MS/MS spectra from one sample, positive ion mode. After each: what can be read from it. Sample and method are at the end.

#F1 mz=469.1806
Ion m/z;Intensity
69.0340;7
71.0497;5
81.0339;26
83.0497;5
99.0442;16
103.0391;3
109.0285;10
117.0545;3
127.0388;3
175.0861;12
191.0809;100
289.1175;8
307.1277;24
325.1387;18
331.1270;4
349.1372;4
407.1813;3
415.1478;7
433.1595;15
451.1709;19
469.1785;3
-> Tentative composition C21H29N2O10+. CE 27.5.
Assigned peaks: 469.1785: C21H29N2O10+ (precursor); 451.1709: C21H27N2O9+ (H2O lost); 433.1595: C21H25N2O8+ (2 H2O lost); 325.1387: C15H21N2O6+ (C6H8O4 lost); 307.1277: C15H19N2O5+ (C6H10O5 lost); 289.1175: C15H17N2O4+ (C6H12O6 lost); 191.0809: C10H11N2O2+; 175.0861: C10H11N2O+; 109.0285: C6H5O2+; 99.0442: C5H7O2+; 83.0497: C5H7O+; 81.0339: C5H5O+; 71.0497: C4H7O+; 69.0340: C4H5O+

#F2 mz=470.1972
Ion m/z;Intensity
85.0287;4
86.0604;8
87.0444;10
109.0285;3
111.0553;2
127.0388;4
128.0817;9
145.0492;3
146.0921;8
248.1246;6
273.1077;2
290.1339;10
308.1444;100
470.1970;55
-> Precursor loses C6H10O5 to 308.1444. Candidate ion formulas, none certain: C17H32N3O12+, score 0.56. Under C17H32N3O12+: main product ions: 308.1444 C11H22N3O7+, 290.1339 C11H20N3O6+, 248.1246 C9H18N3O5+, 146.0921 C5H12N3O2+, 128.0817 C5H10N3O+, 127.0388 C6H7O3+, 87.0444 C4H7O2+, 86.0604 C4H8NO+, 85.0287 C4H5O2+. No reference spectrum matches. CE 27.5.

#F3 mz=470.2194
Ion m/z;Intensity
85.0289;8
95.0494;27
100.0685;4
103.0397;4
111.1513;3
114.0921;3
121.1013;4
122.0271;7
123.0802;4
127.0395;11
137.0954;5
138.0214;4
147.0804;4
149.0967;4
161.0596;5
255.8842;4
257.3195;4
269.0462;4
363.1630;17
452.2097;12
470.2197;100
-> Precursor loses H2O to 452.2097. Fragments with one fitting formula: 149.0967 C10H13O+, 127.0395 C6H7O3+, 121.1013 C9H13+, 114.0921 C6H12NO+, 103.0397 C4H7O3+, 95.0494 C6H7O+, 85.0289 C4H5O2+. No confident formula. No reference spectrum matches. CE 27.5.

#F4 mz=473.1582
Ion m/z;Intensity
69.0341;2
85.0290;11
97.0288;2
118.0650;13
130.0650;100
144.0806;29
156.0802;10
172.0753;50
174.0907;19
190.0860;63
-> Fragments with one fitting formula: 156.0802 C11H10N+, 144.0806 C10H10N+, 130.0650 C9H8N+, 118.0650 C8H8N+, 85.0290 C4H5O2+. Commonly read as 130.0650 (indole methylene), though other structures fit. No confident formula. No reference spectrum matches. CE 27.5.

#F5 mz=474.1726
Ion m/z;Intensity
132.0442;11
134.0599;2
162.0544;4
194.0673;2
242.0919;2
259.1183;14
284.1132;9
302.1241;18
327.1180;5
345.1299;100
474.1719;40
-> Tentatively Folinic acid, Nc1nc(=O)c2c([nH]1)NCC(CNc1ccc(C(=O)NC(CCC(=O)O)C(=O)O)cc1)N2C=O (C20H23N7O7, [M+H]+). Class: Carboxylic acids and derivatives. CE 27.5.
Ranked candidates for C20H23N7O7 [M+H]+: Folinic acid, Nc1nc(=O)c2c([nH]1)NCC(CNc1ccc(C(=O)NC(CCC(=O)O)C(=O)O)cc1)N2C=O (58%); CN1C(=O)c2nc(N)nc(=O)n2CC1CNc1ccc(C(=O)NC(CCC(=O)O)C(=O)O)cc1 (15%); 10-Formyltetrahydrofolate, Nc1nc2c(c(=O)[nH]1)NC(CN(C=O)c1ccc(C(=O)NC(CCC(=O)O)C(=O)O)cc1)CN2 (5%); Nc1nc(O)c2c(n1)NC(CNc1ccc(C(=O)NC(CCC(=O)O)C(=O)O)cc1)CN2C=O (5%); none of these (17%)
Assigned peaks: 474.1719: C20H24N7O7+ (precursor); 345.1299: C15H17N6O4+ (C5H7NO3 lost); 327.1180: C14H19N2O7+ (C6H5N5 lost); 162.0544: C9H8NO2+; 132.0442: C8H6NO+

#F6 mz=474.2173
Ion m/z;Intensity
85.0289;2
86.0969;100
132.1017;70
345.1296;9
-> Fragments with one fitting formula: 86.0969 C5H12N+. Commonly read as 86.0969 (leucine or isoleucine immonium), though other structures fit. Candidate ion formulas, none certain: C18H36NO13+, score 0.78. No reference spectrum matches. CE 27.5.

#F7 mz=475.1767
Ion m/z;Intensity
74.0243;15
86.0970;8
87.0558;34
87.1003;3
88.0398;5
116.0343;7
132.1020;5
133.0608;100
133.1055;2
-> Fragments with one fitting formula: 116.0343 C4H6NO3+, 88.0398 C3H6NO2+, 87.0558 C3H7N2O+, 86.0970 C5H12N+, 74.0243 C2H4NO2+. Candidate ion formulas, none certain: C16H31N2O14+, score 0.32. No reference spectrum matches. CE 27.5.

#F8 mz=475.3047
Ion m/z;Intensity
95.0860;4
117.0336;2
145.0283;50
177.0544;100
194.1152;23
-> Tentatively COc1cc(C=CC(=O)OCCCCCCCCC=CCCCCCCCC(=O)O)ccc1O or a related isomer (C28H42O6, [M+H]+). CE 27.5.
Ranked candidates for C28H42O6 [M+H]+: COc1cc(C=CC(=O)OCCCCCCCCC=CCCCCCCCC(=O)O)ccc1O (24%); COC(=O)C=CCCCCCCCCCCCCCCOC(=O)C=Cc1ccc(O)c(OC)c1 (12%); CCCCCCC(CC=CCCCCCCCC(=O)O)OC(=O)C=Cc1ccc(O)c(OC)c1 (7%); none of these (57%)
Assigned peaks: 177.0544: C10H9O3+; 145.0283: C9H5O2+

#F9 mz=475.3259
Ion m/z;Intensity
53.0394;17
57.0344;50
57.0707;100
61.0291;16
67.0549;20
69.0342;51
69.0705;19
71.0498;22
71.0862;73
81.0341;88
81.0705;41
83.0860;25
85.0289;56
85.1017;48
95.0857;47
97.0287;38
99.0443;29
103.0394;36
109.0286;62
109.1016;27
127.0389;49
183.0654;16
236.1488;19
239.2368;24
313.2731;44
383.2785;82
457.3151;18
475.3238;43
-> Precursor loses H2O to 457.3151, C6H10O5 to 313.2731. Fragments with one fitting formula: 127.0389 C6H7O3+, 109.1016 C8H13+, 109.0286 C6H5O2+, 103.0394 C4H7O3+, 99.0443 C5H7O2+, 97.0287 C5H5O2+, 95.0857 C7H11+, 85.1017 C6H13+, 85.0289 C4H5O2+, 83.0860 C6H11+, 81.0705 C6H9+, 81.0341 C5H5O+, 71.0862 C5H11+, 71.0498 C4H7O+, 69.0705 C5H9+, 69.0342 C4H5O+, 67.0549 C5H7+, 61.0291 C2H5O2+. No confident formula. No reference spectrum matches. CE 27.5.

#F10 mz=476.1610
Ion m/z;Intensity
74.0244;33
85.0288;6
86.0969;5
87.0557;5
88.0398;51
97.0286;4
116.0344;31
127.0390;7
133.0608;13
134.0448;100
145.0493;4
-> Fragments with one fitting formula: 127.0390 C6H7O3+, 116.0344 C4H6NO3+, 88.0398 C3H6NO2+, 85.0288 C4H5O2+, 74.0244 C2H4NO2+. No confident formula. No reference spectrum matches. CE 27.5.

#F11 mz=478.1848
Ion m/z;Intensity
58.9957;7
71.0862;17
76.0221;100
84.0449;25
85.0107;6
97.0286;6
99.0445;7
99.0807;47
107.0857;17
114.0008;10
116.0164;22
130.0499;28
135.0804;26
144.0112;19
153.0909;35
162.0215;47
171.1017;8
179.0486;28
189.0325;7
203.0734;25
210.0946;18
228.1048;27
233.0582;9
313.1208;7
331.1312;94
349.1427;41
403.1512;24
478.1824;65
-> Precursor loses C5H7NO3 to 349.1427. Fragments with one fitting formula: 171.1017 C9H15O3+, 135.0804 C9H11O+, 130.0499 C5H8NO3+, 107.0857 C8H11+, 99.0807 C6H11O+, 99.0445 C5H7O2+, 97.0286 C5H5O2+, 84.0449 C4H6NO+, 71.0862 C5H11+. Commonly read as 84.0449 (glutamate or glutamine fragment), though other structures fit. Candidate ion formulas, none certain: C19H32N3O9S+, score 0.37. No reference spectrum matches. CE 27.5.

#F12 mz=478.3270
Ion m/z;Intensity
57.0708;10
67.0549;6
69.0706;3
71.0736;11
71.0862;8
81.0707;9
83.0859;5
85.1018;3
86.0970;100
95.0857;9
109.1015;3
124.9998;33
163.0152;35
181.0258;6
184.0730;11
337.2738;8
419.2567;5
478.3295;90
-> Probably LPC 16:0, C24H50NO7P, as [M+H-H2O]+. CE 27.5.
Assigned peaks: 478.3295: C24H49NO6P+ (precursor); 419.2567: C21H40O6P+ (C3H9N lost); 337.2738: C21H37O3+ (C3H12NO3P lost); 184.0730: C5H15NO4P+; 181.0258: C5H10O5P+; 163.0152: C5H8O4P+; 124.9998: C2H6O4P+; 95.0857: C7H11+; 86.0970: C5H12N+; 83.0859: C6H11+; 81.0707: C6H9+; 71.0862: C5H11+; 67.0549: C5H7+; 57.0708: C4H9+

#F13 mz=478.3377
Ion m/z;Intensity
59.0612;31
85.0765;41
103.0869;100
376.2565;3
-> Fragments with one fitting formula: 103.0869 C4H11N2O+, 85.0765 C4H9N2+. No confident formula. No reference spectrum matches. CE 27.5.

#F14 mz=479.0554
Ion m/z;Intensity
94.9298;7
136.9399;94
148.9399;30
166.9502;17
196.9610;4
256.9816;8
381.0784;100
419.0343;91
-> Likely inorganic or metal-containing ion. CE 27.5.

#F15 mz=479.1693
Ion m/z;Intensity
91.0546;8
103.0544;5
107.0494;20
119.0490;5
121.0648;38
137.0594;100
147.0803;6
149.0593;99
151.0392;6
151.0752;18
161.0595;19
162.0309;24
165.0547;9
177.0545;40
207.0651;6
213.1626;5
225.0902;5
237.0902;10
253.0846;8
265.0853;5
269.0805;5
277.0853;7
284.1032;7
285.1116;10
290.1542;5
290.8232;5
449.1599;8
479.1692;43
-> Tentative composition C27H27O8+. CE 27.5.
Assigned peaks: 479.1692: C27H27O8+ (precursor); 449.1599: C26H25O7+ (CH2O lost); 285.1116: C17H17O4+ (C10H10O4 lost); 277.0853: C18H13O3+; 269.0805: C16H13O4+; 265.0853: C17H13O3+; 237.0902: C16H13O2+; 225.0902: C15H13O2+; 207.0651: C11H11O4+; 177.0545: C10H9O3+; 165.0547: C9H9O3+; 162.0309: C9H6O3+•; 161.0595: C10H9O2+; 151.0752: C9H11O2+; 151.0392: C8H7O3+; 149.0593: C9H9O2+; 147.0803: C10H11O+; 137.0594: C8H9O2+; 121.0648: C8H9O+; 119.0490: C8H7O+; 107.0494: C7H7O+; 103.0544: C8H7+; 91.0546: C7H7+

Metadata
Study organism: Oryza sativa
Instrument: Q Exactive
Dataset: Reference metabolome of Oryza sativa, several tissues, redundant spectra removed
